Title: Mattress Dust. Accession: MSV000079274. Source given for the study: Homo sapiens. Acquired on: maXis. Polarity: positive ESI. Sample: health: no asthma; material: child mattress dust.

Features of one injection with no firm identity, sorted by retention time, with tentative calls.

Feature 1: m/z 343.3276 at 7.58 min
TOP (>50%): 282.276 [C18H36NO+ (C2H7NO lost)]
HIGH (15-50%): 255.228 283.279
MID (4-15%): 256.231 284.281 326.303 [C20H40NO2+ (NH3 lost)] 343.324
LOW (<4%): 327.308
ID: C20H43N2O2+; most likely C20H42N2O2 as [M+H]+. No structure assigned. (p = 0.99).
Structure candidates for C20H42N2O2 [M+H]+, most likely first: 30% N-[2-(2-hydroxyethylamino)ethyl]hexadecanamide, CCCCCCCCCCCCCCCC(=O)NCCNCCO; 9% CCCCCCCCCCCCCCCC(=O)N(CCN)CCO (in silico); 61% other

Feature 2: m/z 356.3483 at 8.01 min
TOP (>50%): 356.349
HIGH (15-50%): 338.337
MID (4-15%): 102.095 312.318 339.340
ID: Tentative composition C22H46NO2+. This scan alone may not settle the call.

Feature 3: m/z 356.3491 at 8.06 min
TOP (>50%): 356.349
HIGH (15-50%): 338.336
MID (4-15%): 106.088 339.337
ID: Ion formula C22H46NO2+; adduct and structure open. This scan alone may not settle the call.

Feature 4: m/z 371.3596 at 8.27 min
TOP (>50%): 310.307 [C20H40NO+ (C2H7NO lost)]
HIGH (15-50%): 311.310
MID (4-15%): 354.335 [C22H44NO2+ (NH3 lost)] 355.341 371.359 [precursor]
LOW (<4%): 312.312
ID: C22H47N2O2+; most likely C22H46N2O2 as [M+H]+. No structure assigned. (p = 0.99).
Structure candidates for C22H46N2O2 [M+H]+, most likely first: 30% N-[2-(2-hydroxyethylamino)ethyl]octadecanamide, CCCCCCCCCCCCCCCCCC(=O)NCCNCCO; 3% N-(2-aminoethyl)-N-(2-hydroxyethyl)octadecanamide, CCCCCCCCCCCCCCCCCC(=O)N(CCN)CCO; 67% other

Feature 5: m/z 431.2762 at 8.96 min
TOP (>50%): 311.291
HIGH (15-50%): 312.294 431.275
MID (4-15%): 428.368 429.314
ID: Tentative composition C26H39O5+. This scan alone may not settle the call. Some main peaks are unassigned, so the spectrum may be mixed.

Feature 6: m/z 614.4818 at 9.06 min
TOP (>50%): 133.085 [C6H13O3+] 177.110
HIGH (15-50%): 134.087 183.209 [C13H27+] 221.134 [C17H17+] 271.258 315.286 [C19H39O3+] 415.247 597.456 [C31H65O10+ (NH3 lost)] 614.484 [precursor]
MID (4-15%): 113.134 [C8H17+] 117.092 [C6H13O2+] 135.097 141.163 [C10H21+] 175.094 178.114 184.215 195.117 [C15H15+] 227.234 [C15H31O+] 239.143 [C17H19O+] 265.159 [C19H21O+] 283.175 [C12H27O7+] 309.186 327.197 371.224 [C16H35O9+] 416.251 [C17H38NO10+ (C14H30 lost)] 598.455 [C30H64NO10+ (CH4 lost)] 612.446
ID: Tentatively CCCCCCCCCCCCCOCCOCCOCCOCCOCCOCCOCCOCCOCCO or a related isomer (C31H64O10, [M+NH4]+). Likely class: Organooxygen compounds. (p = 0.51).
Structure candidates for C31H64O10 [M+NH4]+, most likely first: 37% CCCCCCCCCCCCCOCCOCCOCCOCCOCCOCCOCCOCCOCCO; 6% CC(C)CCCCCCCCCCOCCOCCOCCOCCOCCOCCOCCOCCOCCO; 4% CCCCCCCCCCC(C)COCCOCCOCCOCCOCCOCCOCCOCCOCCO; 53% other

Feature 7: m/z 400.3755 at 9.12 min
TOP (>50%): 311.291 [C20H39O2+ (C4H11NO lost)]
HIGH (15-50%): 312.293 400.375 [precursor]
MID (4-15%): 341.304 [C21H41O3+ (C3H9N lost)]
LOW (<4%): 313.297
ID: Tentatively 2-hydroxyethyl-dimethyl-(2-octadecanoyloxyethyl)azanium, CCCCCCCCCCCCCCCCCC(=O)OCC[N+](C)(C)CCO or a related isomer (C24H50NO3, [M]+). (p = 0.59).
Structure candidates for C24H50NO3 [M]+, most likely first: 59% 2-hydroxyethyl-dimethyl-(2-octadecanoyloxyethyl)azanium, CCCCCCCCCCCCCCCCCC(=O)OCC[N+](C)(C)CCO; 41% other

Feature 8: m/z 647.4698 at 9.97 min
TOP (>50%): 647.469 [precursor]
LOW (<4%): 124.081 177.112 311.292 [C20H39O2+]
ID: C33H68NaO10+; most likely C33H68O10 as [M+Na]+. No structure assigned. This scan alone may not settle the call. (p = 0.72).
Structure candidates for C33H68O10 [M+Na]+, most likely first: 17% CCCCCCCCCCCCCCCOCCOCCOCCOCCOCCOCCOCCOCCOCCO; 7% CCCCCCCCCCCCOCC(C)OCC(C)OCC(C)OCCOCCOCCOCCOCCOCCO; 6% CCCCCCCCCCCCCOCCOCCOCCOCCOCCOCCOCCOCCOCCOCC; 70% other

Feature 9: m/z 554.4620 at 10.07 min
TOP (>50%): 133.085
HIGH (15-50%): 177.110 327.198 [C14H31O8+] 537.439 [C29H61O8+ (NH3 lost)]
MID (4-15%): 89.061 97.102 [C7H13+] 117.091 [C6H13O2+] 127.146 134.092 135.098 141.162 [C10H21+] 155.178 [C11H23+] 169.194 [C12H25+] 178.116 179.117 195.119 211.239 221.137 239.145 255.261 283.173 [C12H27O7+] 284.175 299.290 328.203 343.311 538.434 [C28H60NO8+ (CH4 lost)]
ID: Tentatively CCCCCCCCCCCCCCCOCCOCCOCCOCCOCCOCCOCCO or a related isomer (C29H60O8, [M+NH4]+). Likely class: Organooxygen compounds. (p = 0.54).
Structure candidates for C29H60O8 [M+NH4]+, most likely first: 54% CCCCCCCCCCCCCCCOCCOCCOCCOCCOCCOCCOCCO; 46% other

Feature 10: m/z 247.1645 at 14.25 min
TOP (>50%): 124.087 [C6H10N3+ (C6H9N3 lost)]
HIGH (15-50%): 148.086 [C8H10N3+ (C4H9N3 lost)]
MID (4-15%): 107.061 [C6H7N2+ (C6H12N4 lost)] 125.090 165.112 [C8H13N4+ (C4H6N2 lost)]
LOW (<4%): 149.090 189.111
ID: Tentative composition C12H19N6+. (p = 0.74)

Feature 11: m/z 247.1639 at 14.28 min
TOP (>50%): 124.086 [C6H10N3+ (C6H9N3 lost)]
HIGH (15-50%): 148.086 [C8H10N3+ (C4H9N3 lost)] 165.112 [C8H13N4+ (C4H6N2 lost)]
MID (4-15%): 107.060 [C6H7N2+ (C6H12N4 lost)] 125.089 149.088 189.112 [C10H13N4+ (C2H6N2 lost)]
LOW (<4%): 166.120
ID: Tentative composition C12H19N6+. (p = 0.74)
